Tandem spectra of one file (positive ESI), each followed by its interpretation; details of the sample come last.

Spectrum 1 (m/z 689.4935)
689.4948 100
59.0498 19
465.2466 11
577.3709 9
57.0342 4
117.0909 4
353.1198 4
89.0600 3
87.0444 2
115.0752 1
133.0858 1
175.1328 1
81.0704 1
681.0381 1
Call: Best ion formula, uncertain: C43H70NaO3S+. A better scan would help confirm this. Estimated probability 0.68. Elutes at 10.7 min.
Peak formulas, by exact mass: 57.0342 C3H5O+; 59.0498 C3H7O+; 81.0704 C6H9+; 87.0444 C4H7O2+; 115.0752 C6H11O2+; 117.0909 C6H13O2+; 175.1328 C9H19O3+; 577.3709 C35H54NaO3S+; 689.4948 C43H70NaO3S+ (precursor)

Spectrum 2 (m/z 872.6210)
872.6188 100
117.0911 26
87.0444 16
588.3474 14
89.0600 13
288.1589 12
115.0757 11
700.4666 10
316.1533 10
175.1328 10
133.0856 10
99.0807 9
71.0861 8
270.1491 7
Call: Fragments with one fitting formula: 117.0911 C6H13O2+, 115.0757 C6H11O2+, 99.0807 C6H11O+, 89.0600 C4H9O2+, 87.0444 C4H7O2+, 71.0861 C5H11+. Possible markers: 89.0600 (polyethylene glycol unit). No formula scored well. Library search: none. Elutes at 10.7 min.

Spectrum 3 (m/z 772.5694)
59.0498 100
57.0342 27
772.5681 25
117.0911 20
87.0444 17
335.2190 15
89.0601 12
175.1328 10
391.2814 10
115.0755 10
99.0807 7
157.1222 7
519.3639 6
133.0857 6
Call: Fragments with one fitting formula: 157.1222 C9H17O2+, 117.0911 C6H13O2+, 115.0755 C6H11O2+, 99.0807 C6H11O+, 89.0601 C4H9O2+, 87.0444 C4H7O2+, 59.0498 C3H7O+, 57.0342 C3H5O+. No formula scored well. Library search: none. Elutes at 10.7 min.

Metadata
Instrument: Q Exactive Plus
Material: backyard soil
Method: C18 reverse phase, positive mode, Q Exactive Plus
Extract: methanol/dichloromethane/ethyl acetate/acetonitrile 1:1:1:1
Setting: city: Ladera Ranch
State: CA
Study: Universtiy of Oklahoma USA soils 2019
MassIVE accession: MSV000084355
